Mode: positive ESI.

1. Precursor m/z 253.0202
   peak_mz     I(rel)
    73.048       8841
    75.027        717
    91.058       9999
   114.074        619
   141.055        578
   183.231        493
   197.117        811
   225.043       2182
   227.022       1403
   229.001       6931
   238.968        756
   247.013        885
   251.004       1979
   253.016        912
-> Likely iron adduct ion: FeC7H17O4S+. Retention time: 17.6 min.

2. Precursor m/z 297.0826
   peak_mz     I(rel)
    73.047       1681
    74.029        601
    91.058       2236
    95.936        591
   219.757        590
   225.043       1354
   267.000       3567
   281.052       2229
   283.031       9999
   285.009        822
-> Likely iron adduct ion: FeC10H25O4S+. Retention time: 17.9 min.

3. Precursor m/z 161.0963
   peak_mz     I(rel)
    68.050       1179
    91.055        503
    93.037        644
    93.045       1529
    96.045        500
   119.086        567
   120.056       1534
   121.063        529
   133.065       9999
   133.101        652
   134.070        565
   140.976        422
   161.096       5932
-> Composition C11H13O+; not identified further. This scan alone may not settle the call. Retention time: 17.8 min.
Assigned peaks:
- m/z 161.096 precursor
- m/z 133.101 C10H13+ loss of CO
- m/z 133.065 C9H9O+ loss of C2H4
- m/z 119.086 C9H11+ loss of C2H2O
- m/z 91.055 C7H7+ loss of C4H6O

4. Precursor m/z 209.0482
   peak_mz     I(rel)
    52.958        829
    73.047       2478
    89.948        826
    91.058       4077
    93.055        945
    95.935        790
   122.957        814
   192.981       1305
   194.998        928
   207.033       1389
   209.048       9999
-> Likely siloxane background ion. Retention time: 17.7 min.

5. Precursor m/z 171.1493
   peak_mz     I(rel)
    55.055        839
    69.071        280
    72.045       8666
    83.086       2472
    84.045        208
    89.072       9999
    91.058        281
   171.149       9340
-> Likely formula C9H18N2O ([M+H]+, ion C9H19N2O+). Retention time: 17.7 min.
Assigned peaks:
- m/z 171.149 precursor
- m/z 89.072 C3H9N2O+ loss of C6H10
- m/z 83.086 C6H11+ loss of C3H8N2O
- m/z 72.045 C3H6NO+ loss of C6H13N
- m/z 55.055 C4H7+
Candidates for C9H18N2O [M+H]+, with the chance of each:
- 3-Cyclohexyl-1,1-dimethylurea, CN(C)C(=O)NC1CCCCC1 0.14
- none of these 0.86

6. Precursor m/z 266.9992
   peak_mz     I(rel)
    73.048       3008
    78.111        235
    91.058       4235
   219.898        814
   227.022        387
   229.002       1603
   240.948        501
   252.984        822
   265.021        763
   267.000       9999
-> Likely metal adduct ion. Retention time: 17.9 min.

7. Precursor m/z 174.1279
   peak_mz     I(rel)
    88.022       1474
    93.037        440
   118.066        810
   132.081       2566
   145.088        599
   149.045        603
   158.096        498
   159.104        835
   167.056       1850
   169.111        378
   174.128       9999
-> Composition C12H16N+; not identified further. This scan alone may not settle the call. Retention time: 17.7 min.

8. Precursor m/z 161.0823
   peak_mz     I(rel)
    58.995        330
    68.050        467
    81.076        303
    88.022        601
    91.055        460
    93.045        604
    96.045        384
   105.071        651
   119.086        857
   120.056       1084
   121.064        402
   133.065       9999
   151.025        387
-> Ion formula probably C8H9N4+. Some main peaks are unassigned, so the spectrum may be mixed. Retention time: 17.6 min.

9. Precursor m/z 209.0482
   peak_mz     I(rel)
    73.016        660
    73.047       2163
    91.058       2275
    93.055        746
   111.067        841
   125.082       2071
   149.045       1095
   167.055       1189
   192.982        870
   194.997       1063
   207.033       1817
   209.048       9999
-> Likely metal adduct ion. Retention time: 17.8 min.

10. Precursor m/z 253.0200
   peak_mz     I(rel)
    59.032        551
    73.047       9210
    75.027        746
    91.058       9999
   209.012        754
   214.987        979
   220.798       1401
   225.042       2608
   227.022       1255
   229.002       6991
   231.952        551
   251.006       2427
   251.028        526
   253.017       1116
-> Likely iron adduct ion: FeC7H17O4S+. Retention time: 17.9 min.

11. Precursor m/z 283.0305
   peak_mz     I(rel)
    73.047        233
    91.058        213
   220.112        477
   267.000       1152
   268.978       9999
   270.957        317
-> Likely inorganic or metal-containing ion. Retention time: 17.9 min.

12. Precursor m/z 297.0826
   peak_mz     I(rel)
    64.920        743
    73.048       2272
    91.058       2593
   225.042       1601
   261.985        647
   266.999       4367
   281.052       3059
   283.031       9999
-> Likely iron adduct ion: FeC10H25O4S+. Retention time: 17.7 min.

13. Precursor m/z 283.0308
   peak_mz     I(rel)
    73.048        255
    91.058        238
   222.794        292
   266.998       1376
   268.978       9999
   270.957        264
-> Likely inorganic or metal-containing ion. Retention time: 17.8 min.

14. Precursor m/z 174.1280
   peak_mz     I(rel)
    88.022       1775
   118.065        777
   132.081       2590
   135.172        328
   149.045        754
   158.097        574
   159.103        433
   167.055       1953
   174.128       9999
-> Composition C12H16N+; not identified further. This scan alone may not settle the call. Retention time: 17.6 min.

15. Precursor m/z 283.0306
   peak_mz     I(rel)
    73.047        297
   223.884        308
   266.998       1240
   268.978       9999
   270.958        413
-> Likely inorganic or metal-containing ion. Retention time: 18.0 min.

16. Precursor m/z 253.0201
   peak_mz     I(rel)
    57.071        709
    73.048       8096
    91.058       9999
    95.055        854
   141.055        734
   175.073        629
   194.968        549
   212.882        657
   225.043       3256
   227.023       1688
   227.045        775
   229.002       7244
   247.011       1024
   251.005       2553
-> Likely iron adduct ion: FeC7H17O4S+. Retention time: 17.8 min.

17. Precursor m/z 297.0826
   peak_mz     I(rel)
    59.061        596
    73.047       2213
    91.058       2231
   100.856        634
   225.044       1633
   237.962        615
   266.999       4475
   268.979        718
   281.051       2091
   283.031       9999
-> Likely iron adduct ion: FeC10H25O4S+. Retention time: 18.0 min.

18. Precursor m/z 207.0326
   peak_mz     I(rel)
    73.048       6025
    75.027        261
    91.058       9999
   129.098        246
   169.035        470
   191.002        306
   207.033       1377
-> Likely metal adduct ion. Retention time: 17.9 min.

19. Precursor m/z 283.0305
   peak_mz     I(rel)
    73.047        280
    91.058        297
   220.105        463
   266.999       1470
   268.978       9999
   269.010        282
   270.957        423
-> Likely inorganic or metal-containing ion. Retention time: 17.6 min.

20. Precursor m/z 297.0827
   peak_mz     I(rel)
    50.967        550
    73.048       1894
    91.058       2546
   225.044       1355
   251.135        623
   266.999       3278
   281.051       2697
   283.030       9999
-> Likely iron adduct ion: FeC10H25O4S+. Retention time: 17.6 min.

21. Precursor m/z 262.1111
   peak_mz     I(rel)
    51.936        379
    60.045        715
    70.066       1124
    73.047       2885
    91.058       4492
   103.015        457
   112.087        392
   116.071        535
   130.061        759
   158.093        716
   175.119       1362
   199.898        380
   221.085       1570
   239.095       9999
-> By mass alone: 116.071 C5H10NO2+, 70.066 C4H8N+, 60.045 C2H6NO+. Retention time: 17.7 min.

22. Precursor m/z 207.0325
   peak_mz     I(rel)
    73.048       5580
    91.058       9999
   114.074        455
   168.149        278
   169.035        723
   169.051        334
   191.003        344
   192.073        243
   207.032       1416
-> Likely metal adduct ion. Retention time: 17.7 min.

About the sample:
Mass spectrometer: Q Exactive HF
Study design: Method validation of native metabolomics, where chymotrypsin is infused post-column to detect protein-small molecule binding. Runs include a cyanobacterial crude extract, blanks, QC and standards or purified compounds tested for binding.
Dose: 100 ug/mL
Material: rivulariapeptolide 1155
Run type: standard
Title: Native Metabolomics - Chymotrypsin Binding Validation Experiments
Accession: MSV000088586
